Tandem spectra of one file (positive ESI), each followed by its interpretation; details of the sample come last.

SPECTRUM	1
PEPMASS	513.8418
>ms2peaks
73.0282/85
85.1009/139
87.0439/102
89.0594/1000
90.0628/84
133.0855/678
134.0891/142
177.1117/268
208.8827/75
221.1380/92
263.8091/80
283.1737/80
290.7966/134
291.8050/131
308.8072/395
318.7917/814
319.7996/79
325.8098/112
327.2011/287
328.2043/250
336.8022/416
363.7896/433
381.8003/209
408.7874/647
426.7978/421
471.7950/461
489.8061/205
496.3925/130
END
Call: Precursor loses C3H6 to 471.7950, C5H8O4 to 381.8003. Low-mass fragments fit 133.0855 C6H13O3+, 89.0594 C4H9O2+, 87.0439 C4H7O2+, 85.1009 C6H13+, 73.0282 C3H5O2+. Eluted at 12.0 min. CE 35.

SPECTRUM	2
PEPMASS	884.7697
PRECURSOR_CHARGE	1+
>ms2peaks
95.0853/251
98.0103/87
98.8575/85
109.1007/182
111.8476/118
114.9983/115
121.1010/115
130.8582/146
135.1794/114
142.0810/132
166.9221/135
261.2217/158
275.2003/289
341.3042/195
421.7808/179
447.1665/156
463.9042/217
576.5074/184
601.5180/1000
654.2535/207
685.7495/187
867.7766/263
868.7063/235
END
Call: Likely formula C56H98O6 ([M+NH4]+, ion C56H102NO6+). The spectrum may be mixed. Eluted at 11.3 min. CE 35.

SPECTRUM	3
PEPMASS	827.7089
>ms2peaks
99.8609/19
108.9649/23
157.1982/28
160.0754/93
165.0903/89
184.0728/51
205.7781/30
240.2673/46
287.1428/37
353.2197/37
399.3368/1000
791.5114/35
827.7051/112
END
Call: Ion formula probably C53H95O6+. Another ion of the same compound would help confirm this. Some main peaks are unassigned, so the spectrum may be mixed. Eluted at 11.3 min. CE 35.

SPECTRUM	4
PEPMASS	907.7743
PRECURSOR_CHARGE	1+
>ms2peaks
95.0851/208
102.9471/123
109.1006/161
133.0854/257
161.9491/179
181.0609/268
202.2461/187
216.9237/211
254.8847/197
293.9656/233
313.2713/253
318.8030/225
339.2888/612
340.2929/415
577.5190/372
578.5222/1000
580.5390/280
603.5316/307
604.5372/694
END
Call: Composition C59H103O6+; not identified further. Eluted at 11.4 min. CE 35.

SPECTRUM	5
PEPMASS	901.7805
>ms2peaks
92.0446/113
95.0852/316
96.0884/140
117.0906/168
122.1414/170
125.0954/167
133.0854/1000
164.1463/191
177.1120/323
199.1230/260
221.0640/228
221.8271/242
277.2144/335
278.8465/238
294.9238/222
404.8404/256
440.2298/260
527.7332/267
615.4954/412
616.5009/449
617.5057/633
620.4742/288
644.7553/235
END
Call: Low-mass fragments fit 133.0854 C6H13O3+, 125.0954 C8H13O+, 117.0906 C6H13O2+, 95.0852 C7H11+. The spectrum may be mixed. Eluted at 11.2 min. CE 35.

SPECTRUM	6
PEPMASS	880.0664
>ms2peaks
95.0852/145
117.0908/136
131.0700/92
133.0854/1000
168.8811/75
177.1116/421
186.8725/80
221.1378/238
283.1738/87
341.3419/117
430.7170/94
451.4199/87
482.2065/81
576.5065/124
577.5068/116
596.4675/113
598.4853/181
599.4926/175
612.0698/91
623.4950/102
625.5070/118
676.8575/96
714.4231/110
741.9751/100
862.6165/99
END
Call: Low-mass fragments fit 133.0854 C6H13O3+, 131.0700 C6H11O3+, 117.0908 C6H13O2+, 95.0852 C7H11+. Eluted at 12.0 min. CE 35.

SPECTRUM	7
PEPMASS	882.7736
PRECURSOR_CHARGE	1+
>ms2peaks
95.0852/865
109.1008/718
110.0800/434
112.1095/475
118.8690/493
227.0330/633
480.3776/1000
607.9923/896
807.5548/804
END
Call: Ion formula probably C53H104NO8+. Eluted at 11.3 min. CE 35.

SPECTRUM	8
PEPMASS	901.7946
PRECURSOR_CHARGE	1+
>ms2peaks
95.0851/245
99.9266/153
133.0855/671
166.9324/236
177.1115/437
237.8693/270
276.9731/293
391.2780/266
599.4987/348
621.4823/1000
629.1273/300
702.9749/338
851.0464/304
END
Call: Ion formula probably C56H105N2O6+. Another ion of the same compound would help confirm this. Confidence 0.70. Eluted at 11.6 min. CE 35.
Assigned peaks: 621.4823 C36H65N2O6+; 599.4987 C34H67N2O6+; 391.2780 C19H39N2O6+; 95.0851 C7H11+

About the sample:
MS platform: Obitrap ID-X Tribrid
Study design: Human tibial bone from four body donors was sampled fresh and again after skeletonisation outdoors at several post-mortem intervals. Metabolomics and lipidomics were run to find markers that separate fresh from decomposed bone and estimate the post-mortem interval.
Run type: pooled QC
Method: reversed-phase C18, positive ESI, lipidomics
Sample: material: Bone
Title: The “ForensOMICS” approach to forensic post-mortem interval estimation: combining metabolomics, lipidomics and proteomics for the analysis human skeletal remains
